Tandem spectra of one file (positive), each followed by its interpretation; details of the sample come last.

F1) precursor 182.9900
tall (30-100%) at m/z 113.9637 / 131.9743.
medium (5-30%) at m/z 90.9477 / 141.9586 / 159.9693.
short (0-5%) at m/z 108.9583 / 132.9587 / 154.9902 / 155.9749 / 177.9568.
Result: Reads as inorganic or metal-containing ion. Retention 0.5 min.

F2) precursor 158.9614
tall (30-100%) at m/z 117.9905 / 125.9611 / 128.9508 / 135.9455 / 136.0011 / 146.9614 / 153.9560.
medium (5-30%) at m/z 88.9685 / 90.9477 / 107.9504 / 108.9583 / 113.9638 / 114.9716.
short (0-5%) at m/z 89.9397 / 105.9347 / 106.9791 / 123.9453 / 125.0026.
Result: Reads as inorganic or metal-containing ion. Retention 0.5 min.

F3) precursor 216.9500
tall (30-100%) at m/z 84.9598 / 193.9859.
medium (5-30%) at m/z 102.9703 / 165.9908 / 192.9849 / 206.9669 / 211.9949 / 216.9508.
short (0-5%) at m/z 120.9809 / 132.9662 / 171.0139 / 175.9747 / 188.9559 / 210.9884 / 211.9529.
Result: Reads as inorganic or metal-containing ion. Retention 0.5 min.

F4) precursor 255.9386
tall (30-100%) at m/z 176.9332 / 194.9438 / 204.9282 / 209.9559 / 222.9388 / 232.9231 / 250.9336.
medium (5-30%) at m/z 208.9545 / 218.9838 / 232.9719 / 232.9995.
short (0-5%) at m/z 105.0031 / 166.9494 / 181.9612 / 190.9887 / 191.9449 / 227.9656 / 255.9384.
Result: Reads as inorganic or metal-containing ion. Retention 0.6 min.

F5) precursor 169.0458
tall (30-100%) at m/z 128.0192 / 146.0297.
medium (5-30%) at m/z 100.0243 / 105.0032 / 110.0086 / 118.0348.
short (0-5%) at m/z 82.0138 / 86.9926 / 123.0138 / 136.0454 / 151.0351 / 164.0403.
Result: Likely magnesium adduct ion: MgC5H9N2O3+. Retention 0.6 min.

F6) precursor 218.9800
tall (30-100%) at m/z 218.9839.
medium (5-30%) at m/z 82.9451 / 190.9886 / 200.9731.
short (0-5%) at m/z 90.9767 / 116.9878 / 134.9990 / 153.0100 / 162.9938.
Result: Reads as inorganic or metal-containing ion. Retention 0.6 min.

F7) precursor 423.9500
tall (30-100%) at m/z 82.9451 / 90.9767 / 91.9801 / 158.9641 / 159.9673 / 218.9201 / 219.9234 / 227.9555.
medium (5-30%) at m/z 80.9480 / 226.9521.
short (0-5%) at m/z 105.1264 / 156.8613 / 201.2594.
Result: Reads as inorganic or metal-containing ion. Retention 0.6 min.

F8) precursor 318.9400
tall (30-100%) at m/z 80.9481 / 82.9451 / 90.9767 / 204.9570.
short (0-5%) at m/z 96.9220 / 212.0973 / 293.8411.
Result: Reads as inorganic or metal-containing ion. Retention 0.6 min.

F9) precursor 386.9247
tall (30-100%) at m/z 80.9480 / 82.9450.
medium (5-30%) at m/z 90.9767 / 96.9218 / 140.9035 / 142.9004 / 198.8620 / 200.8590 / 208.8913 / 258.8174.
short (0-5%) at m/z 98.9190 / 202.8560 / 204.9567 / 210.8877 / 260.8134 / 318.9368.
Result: Reads as inorganic or metal-containing ion. Retention 0.6 min.

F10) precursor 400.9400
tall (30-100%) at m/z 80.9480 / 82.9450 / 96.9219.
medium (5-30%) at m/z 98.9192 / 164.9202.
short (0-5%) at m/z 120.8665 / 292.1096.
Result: Reads as inorganic or metal-containing ion. Retention 0.6 min.

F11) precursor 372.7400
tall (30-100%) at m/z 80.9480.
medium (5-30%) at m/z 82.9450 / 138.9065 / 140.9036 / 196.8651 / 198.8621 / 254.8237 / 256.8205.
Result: Reads as inorganic or metal-containing ion. Retention 0.6 min.

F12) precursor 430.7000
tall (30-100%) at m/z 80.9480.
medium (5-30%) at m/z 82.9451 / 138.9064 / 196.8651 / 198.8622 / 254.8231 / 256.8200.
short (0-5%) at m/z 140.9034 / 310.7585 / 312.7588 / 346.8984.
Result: Reads as inorganic or metal-containing ion. Retention 0.7 min.

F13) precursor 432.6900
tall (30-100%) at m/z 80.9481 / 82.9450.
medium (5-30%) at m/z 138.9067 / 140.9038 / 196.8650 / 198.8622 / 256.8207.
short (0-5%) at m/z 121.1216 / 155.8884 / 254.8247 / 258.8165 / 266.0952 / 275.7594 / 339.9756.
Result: Reads as inorganic or metal-containing ion. Retention 0.7 min.

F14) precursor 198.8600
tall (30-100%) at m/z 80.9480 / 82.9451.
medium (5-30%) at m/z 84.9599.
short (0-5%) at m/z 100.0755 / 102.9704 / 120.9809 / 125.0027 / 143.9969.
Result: Reads as inorganic or metal-containing ion. Retention 0.7 min.

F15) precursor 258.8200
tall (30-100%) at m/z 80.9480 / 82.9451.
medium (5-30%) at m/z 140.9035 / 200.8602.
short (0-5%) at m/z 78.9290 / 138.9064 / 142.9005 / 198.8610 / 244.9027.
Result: Ion formula probably C4HCl6+. Much of the strong signal is not assigned to this ion. Retention 0.7 min.

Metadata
Source given for the study: environmental samples
Mass spectrometer: Q Exactive
Preparation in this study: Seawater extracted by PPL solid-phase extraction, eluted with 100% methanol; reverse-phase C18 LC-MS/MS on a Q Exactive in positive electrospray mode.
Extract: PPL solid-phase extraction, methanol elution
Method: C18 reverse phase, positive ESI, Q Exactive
Material: seawater dissolved organic matter
Study: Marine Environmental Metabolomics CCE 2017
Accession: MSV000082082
